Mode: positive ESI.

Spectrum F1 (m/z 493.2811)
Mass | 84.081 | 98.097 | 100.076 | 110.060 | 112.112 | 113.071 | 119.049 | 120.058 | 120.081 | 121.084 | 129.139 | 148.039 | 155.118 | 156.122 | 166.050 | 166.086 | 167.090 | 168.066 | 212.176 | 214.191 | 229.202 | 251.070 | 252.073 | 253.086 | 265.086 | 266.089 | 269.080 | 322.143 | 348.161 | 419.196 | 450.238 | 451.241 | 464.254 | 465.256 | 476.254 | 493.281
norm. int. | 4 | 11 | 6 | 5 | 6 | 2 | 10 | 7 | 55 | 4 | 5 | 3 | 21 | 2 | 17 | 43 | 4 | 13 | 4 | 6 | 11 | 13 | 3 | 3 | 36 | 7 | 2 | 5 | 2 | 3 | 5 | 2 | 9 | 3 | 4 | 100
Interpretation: Ion formula probably C28H37N4O4+. (p = 0.56). Eluted at 0.6 min.
Annotated peaks: 493.281 precursor; 476.254 C28H34N3O4+ (NH3 lost); 464.254 C27H34N3O4+ (CH3N lost); 450.238 C26H32N3O4+ (C2H5N lost); 265.086 C17H13O3+; 253.086 C16H13O3+; 251.070 C16H11O3+; 229.202 C11H25N4O+; 214.191 C11H24N3O+; 212.176 C11H22N3O+; 168.066 C8H10NO3+; 166.086 C9H12NO2+; 166.050 C8H8NO3+; 155.118 C8H15N2O+; 148.039 C8H6NO2+; 129.139 C7H17N2+; 120.081 C8H10N+; 120.058 C8H8O+•; 119.049 C8H7O+; 112.112 C7H14N+; 110.060 C6H8NO+; 100.076 C5H10NO+; 98.097 C6H12N+; 84.081 C5H10N+
Candidates for C28H36N4O4 [M+H]+, with the chance of each: O=C1C2c3cc(ccc3OC2c2ccc(O)cc2)C2CC(O)=NCCCN1CCCCNCCCN2 (19%); O=C1CC2NCCCNCCCCN(CCCN1)C(=O)C=Cc1ccc(O)c(c1)Oc1ccc2cc1 (12%); other (69%)

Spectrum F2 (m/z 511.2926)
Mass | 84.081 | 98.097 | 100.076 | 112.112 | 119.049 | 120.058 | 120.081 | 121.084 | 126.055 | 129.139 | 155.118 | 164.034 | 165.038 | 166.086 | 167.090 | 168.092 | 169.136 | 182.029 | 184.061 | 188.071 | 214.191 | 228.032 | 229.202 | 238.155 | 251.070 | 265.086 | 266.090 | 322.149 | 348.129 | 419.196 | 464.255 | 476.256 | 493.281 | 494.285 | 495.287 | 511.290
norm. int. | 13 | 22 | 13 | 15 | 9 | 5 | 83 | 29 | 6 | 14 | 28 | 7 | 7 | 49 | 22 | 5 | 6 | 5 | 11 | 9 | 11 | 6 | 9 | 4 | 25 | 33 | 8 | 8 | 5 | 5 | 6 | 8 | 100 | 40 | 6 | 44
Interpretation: Ion C28H39N4O5+, likely [M+H]+ of C28H38N4O5; structure open. (p = 0.87). Eluted at 0.6 min.
Annotated peaks: 511.290 precursor; 493.281 C28H37N4O4+ (H2O lost); 476.256 C28H34N3O4+ (H2O + NH3 lost); 464.255 C27H34N3O4+ (CH5NO lost); 265.086 C17H13O3+; 251.070 C16H11O3+; 238.155 C12H20N3O2+; 229.202 C11H25N4O+; 214.191 C11H24N3O+; 188.071 C11H10NO2+; 184.061 C8H10NO4+; 166.086 C9H12NO2+; 164.034 C8H6NO3+; 155.118 C8H15N2O+; 129.139 C7H17N2+; 126.055 C6H8NO2+; 120.081 C8H10N+; 119.049 C8H7O+; 112.112 C7H14N+; 100.076 C5H10NO+; 98.097 C6H12N+; 84.081 C5H10N+

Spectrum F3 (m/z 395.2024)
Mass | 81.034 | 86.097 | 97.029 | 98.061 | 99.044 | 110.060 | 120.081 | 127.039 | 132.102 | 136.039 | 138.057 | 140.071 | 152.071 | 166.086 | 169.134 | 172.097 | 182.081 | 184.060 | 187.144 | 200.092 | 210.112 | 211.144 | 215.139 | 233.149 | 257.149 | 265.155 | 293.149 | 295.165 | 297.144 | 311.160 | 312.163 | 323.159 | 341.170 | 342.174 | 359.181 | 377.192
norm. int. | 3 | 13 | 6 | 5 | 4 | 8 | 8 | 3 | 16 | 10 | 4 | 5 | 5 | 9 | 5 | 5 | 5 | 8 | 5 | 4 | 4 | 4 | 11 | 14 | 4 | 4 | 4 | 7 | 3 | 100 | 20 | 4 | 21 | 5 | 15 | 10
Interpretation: Ion C16H31N2O9+, likely [M+H]+ of C16H30N2O9; structure open. Class: Carboxylic acids and derivatives. (p = 0.88). Eluted at 0.6 min.
Annotated peaks: 377.192 C16H29N2O8+ (H2O lost); 359.181 C16H27N2O7+ (2 H2O lost); 341.170 C16H25N2O6+ (3 H2O lost); 311.160 C15H23N2O5+ (CH8O4 lost); 295.165 C15H23N2O4+; 293.149 C15H21N2O4+; 257.149 C12H21N2O4+; 233.149 C10H21N2O4+; 215.139 C10H19N2O3+; 211.144 C11H19N2O2+; 187.144 C9H19N2O2+; 184.060 C8H10NO4+; 182.081 C9H12NO3+; 172.097 C8H14NO3+; 169.134 C9H17N2O+; 166.086 C9H12NO2+; 152.071 C8H10NO2+; 140.071 C7H10NO2+; 136.039 C7H6NO2+; 132.102 C6H14NO2+; 120.081 C8H10N+; 110.060 C6H8NO+; 98.061 C5H8NO+; 97.029 C5H5O2+; 86.097 C5H12N+

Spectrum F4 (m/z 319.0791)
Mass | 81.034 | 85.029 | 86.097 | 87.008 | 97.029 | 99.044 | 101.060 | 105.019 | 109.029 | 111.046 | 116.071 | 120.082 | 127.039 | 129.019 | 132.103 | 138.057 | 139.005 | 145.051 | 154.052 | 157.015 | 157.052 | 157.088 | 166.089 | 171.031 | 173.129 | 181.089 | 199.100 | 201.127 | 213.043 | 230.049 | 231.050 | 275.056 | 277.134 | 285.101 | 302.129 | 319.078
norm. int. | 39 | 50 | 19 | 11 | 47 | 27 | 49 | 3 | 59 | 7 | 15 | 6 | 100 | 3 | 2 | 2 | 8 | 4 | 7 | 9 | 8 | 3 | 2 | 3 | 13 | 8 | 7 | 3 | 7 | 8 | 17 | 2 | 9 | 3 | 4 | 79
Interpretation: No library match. No formula scored well. By mass alone: 127.039 C6H7O3+, 116.071 C5H10NO2+, 109.029 C6H5O2+, 101.060 C5H9O2+, 99.044 C5H7O2+, 97.029 C5H5O2+, 87.008 C3H3O3+, 86.097 C5H12N+, 85.029 C4H5O2+, 81.034 C5H5O+. Commonly read as 86.097 (leucine or isoleucine immonium), though other structures fit. Eluted at 0.6 min.

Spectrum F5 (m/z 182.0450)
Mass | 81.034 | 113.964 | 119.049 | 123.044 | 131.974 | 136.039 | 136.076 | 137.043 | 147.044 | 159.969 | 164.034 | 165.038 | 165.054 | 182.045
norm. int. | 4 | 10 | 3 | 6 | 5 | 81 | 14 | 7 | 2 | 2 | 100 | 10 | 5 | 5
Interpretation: Likely DIBOA, O=C1C(O)Oc2ccccc2N1O (C8H7NO4, [M+H]+). (p = 0.75). Eluted at 0.6 min.
Annotated peaks: 182.045 precursor; 164.034 C8H6NO3+ (H2O lost); 136.039 C7H6NO2+ (CH2O2 lost); 123.044 C7H7O2+ (CHNO2 lost)
Candidates for C8H7NO4 [M+H]+, with the chance of each: DIBOA, O=C1C(O)Oc2ccccc2N1O (75%); O=C1Nc2ccc(O)cc2OC1O (4%); other (21%)

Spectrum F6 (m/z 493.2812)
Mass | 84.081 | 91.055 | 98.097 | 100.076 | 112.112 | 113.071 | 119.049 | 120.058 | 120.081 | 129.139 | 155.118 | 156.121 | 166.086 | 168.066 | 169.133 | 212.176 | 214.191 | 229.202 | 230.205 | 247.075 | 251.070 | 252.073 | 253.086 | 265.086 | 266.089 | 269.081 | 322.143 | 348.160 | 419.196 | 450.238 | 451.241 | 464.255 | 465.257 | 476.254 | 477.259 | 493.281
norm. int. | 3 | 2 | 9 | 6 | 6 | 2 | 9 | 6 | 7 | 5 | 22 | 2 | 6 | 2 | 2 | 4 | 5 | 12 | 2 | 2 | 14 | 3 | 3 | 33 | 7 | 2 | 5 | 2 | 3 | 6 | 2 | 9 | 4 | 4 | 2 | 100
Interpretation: [M+H]+ of C28H36N4O4; a weak lead is O=C1CC2NCCCNCCCCN(CCCN1)C(=O)C1c3c(cccc32)OC1c1ccc(O)cc1 or something close to it. (p = 0.51). Eluted at 0.7 min.
Annotated peaks: 493.281 precursor; 476.254 C28H34N3O4+ (NH3 lost); 464.255 C27H34N3O4+ (CH3N lost); 419.196 C25H27N2O4+ (C3H10N2 lost); 348.160 C22H22NO3+; 322.143 C18H18N4O2+•; 269.081 C16H13O4+; 265.086 C17H13O3+; 253.086 C16H13O3+; 251.070 C16H11O3+; 247.075 C17H11O2+; 229.202 C11H25N4O+; 214.191 C11H24N3O+; 212.176 C11H22N3O+; 169.133 C9H17N2O+; 168.066 C8H10NO3+; 166.086 C9H12NO2+; 155.118 C8H15N2O+; 129.139 C7H17N2+; 120.081 C8H10N+; 120.058 C8H8O+•; 119.049 C8H7O+; 113.071 C5H9N2O+; 112.112 C7H14N+; 100.076 C5H10NO+; 98.097 C6H12N+; 91.055 C7H7+; 84.081 C5H10N+
Candidates for C28H36N4O4 [M+H]+, with the chance of each: O=C1C2c3cc(ccc3OC2c2ccc(O)cc2)C2CC(O)=NCCCN1CCCCNCCCN2 (27%); O=C1CC2NCCCNCCCCN(CCCN1)C(=O)C=Cc1ccc(O)c(c1)Oc1ccc2cc1 (15%); O=C1CC2NCCCNCCCCN(CCCN1)C(=O)C1c3c(cccc32)OC1c1ccc(O)cc1 (14%); other (44%)

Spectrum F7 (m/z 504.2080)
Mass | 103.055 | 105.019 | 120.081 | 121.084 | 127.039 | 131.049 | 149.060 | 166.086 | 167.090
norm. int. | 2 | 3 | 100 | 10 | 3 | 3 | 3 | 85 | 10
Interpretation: Ion formula probably C22H34NO12+. Class: Carboxylic acids and derivatives. (p = 0.77). Eluted at 0.7 min.
Annotated peaks: 166.086 C9H12NO2+; 120.081 C8H10N+

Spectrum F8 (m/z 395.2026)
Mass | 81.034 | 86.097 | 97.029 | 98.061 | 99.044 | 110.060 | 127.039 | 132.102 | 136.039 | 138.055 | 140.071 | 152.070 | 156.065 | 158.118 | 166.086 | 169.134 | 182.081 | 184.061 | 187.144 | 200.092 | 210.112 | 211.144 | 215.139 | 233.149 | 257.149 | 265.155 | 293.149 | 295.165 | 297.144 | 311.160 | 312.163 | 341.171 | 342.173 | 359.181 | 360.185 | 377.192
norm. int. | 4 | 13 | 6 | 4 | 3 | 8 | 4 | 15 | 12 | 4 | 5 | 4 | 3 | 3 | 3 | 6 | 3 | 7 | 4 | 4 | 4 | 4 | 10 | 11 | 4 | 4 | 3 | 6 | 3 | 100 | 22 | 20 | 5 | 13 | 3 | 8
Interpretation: Ion C16H31N2O9+, likely [M+H]+ of C16H30N2O9; structure open. Class: Carboxylic acids and derivatives. (p = 0.88). Eluted at 0.7 min.
Annotated peaks: 377.192 C16H29N2O8+ (H2O lost); 341.171 C16H25N2O6+ (3 H2O lost); 311.160 C15H23N2O5+ (CH8O4 lost); 295.165 C15H23N2O4+; 257.149 C12H21N2O4+; 233.149 C10H21N2O4+; 215.139 C10H19N2O3+; 210.112 C11H16NO3+; 187.144 C9H19N2O2+; 184.061 C8H10NO4+; 169.134 C9H17N2O+; 152.070 C8H10NO2+; 140.071 C7H10NO2+; 136.039 C7H6NO2+; 132.102 C6H14NO2+; 110.060 C6H8NO+; 98.061 C5H8NO+; 97.029 C5H5O2+; 86.097 C5H12N+

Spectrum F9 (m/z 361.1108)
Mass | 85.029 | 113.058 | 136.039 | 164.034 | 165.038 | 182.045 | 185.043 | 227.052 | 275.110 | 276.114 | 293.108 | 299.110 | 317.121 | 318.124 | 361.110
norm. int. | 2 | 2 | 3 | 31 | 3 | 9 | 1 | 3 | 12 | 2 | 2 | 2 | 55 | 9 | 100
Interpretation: Ion C13H22NaO10+, likely [M+Na]+ of C13H22O10; structure open. (p = 0.81). Eluted at 0.7 min.
Annotated peaks: 361.110 precursor; 317.121 C12H22NaO8+ (CO2 lost); 275.110 C10H20NaO7+ (C3H2O3 lost); 227.052 C8H12NaO6+
Candidates for C13H22O10 [M+Na]+, with the chance of each: CC(O)C(C)OC1OC(COC(=O)CC(=O)O)C(O)C(O)C1O (in silico) (14%); other (86%)

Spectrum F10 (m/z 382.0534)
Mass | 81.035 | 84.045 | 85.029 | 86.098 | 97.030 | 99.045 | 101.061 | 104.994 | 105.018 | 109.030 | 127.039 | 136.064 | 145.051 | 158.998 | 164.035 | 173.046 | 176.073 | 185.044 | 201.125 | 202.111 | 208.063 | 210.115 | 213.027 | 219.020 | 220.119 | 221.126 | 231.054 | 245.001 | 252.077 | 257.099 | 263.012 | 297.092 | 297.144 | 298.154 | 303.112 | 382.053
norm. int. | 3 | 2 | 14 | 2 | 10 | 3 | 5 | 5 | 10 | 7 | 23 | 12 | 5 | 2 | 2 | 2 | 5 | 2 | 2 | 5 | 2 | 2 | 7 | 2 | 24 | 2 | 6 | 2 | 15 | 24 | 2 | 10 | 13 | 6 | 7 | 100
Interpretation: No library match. No formula scored well. By mass alone: 145.051 C7H5N4+, 127.039 C6H7O3+, 105.018 C3H5O4+, 85.029 C4H5O2+. Eluted at 0.7 min.

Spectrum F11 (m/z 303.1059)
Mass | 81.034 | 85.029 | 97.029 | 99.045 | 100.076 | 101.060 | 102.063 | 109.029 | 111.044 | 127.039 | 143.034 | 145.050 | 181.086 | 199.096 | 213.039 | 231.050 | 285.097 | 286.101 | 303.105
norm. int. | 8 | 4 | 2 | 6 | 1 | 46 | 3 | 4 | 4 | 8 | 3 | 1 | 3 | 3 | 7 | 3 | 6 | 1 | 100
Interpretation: Ion C11H20NaO8+, likely [M+Na]+ of C11H20O8; structure open. This ion alone may not settle the call. (p = 0.77). Eluted at 0.7 min.
Annotated peaks: 303.105 precursor; 199.096 C10H15O4+; 181.086 C10H13O3+; 143.034 C6H7O4+; 127.039 C6H7O3+; 111.044 C6H7O2+; 109.029 C6H5O2+; 101.060 C5H9O2+; 99.045 C5H7O2+; 97.029 C5H5O2+; 85.029 C4H5O2+; 81.034 C5H5O+

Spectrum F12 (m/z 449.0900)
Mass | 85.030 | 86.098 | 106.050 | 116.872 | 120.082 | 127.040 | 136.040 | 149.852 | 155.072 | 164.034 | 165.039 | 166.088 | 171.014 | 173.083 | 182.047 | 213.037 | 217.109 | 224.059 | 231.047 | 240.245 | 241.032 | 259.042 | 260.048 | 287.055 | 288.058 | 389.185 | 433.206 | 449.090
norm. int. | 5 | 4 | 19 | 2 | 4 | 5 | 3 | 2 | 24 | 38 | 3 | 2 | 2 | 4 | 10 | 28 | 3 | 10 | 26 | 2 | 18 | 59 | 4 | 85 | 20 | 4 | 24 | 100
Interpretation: Ion formula probably C15H22NaO14+. A better scan would help confirm this. Eluted at 0.7 min.

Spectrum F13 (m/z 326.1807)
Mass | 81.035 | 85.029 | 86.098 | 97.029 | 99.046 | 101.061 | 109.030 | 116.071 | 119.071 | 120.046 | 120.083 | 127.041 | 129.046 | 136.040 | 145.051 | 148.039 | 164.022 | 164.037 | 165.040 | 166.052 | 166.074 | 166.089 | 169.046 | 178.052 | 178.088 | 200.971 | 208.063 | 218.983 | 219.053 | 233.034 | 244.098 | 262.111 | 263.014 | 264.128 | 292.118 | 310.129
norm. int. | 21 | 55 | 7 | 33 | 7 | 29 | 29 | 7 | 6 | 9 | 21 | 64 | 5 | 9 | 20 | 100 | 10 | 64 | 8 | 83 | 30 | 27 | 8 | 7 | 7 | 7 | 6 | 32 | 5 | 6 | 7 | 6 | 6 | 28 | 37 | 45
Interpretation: Ion formula probably C13H28NO8+. This spectrum alone may not be enough to confirm it. Much of the strong signal is not assigned to this ion. Eluted at 0.8 min.

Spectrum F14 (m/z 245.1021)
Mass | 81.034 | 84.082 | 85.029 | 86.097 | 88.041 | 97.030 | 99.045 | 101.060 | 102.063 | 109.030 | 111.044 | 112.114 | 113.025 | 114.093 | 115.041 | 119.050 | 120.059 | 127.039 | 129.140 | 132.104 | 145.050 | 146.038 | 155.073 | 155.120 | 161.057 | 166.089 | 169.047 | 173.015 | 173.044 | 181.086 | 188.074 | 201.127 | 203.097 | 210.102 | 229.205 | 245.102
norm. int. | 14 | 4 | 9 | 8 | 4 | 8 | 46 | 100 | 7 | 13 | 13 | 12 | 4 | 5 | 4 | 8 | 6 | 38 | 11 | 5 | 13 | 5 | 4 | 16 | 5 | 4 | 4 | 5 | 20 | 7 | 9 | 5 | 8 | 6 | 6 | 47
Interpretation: Ion formula probably C11H17O6+. (p = 0.63). Eluted at 0.8 min.
Annotated peaks: 245.102 precursor; 181.086 C10H13O3+ (CH2O2 + H2O lost); 173.044 C7H9O5+ (C4H8O lost); 145.050 C6H9O4+; 127.039 C6H7O3+; 119.050 C8H7O+; 111.044 C6H7O2+; 101.060 C5H9O2+; 99.045 C5H7O2+; 85.029 C4H5O2+; 81.034 C5H5O+

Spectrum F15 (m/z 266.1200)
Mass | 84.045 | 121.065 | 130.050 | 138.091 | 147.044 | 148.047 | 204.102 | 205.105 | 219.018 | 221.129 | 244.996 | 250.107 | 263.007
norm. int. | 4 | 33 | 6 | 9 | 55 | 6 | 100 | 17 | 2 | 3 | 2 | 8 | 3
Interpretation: Ion C14H20NO2S+, likely [M]+ of C14H20NO2S; structure open. (p = 0.84). Eluted at 0.8 min.
Annotated peaks: 204.102 C12H14NO2+ (C2H6S lost); 147.044 C9H7O2+; 138.091 C8H12NO+; 121.065 C8H9O+
Candidates for C14H20NO2S [M]+, with the chance of each: C[S+](C)CCCNC(=O)C=Cc1ccc(O)cc1 (in silico) (24%); other (76%)

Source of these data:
Organism or sample type: Zea mays
Instrument: Q-Exactive
Health: healthy
Method: Q-Exactive LC-MS/MS
Project: 3D-Maize I
Keywords: Maize, Metabolomics, LC-MS/MS
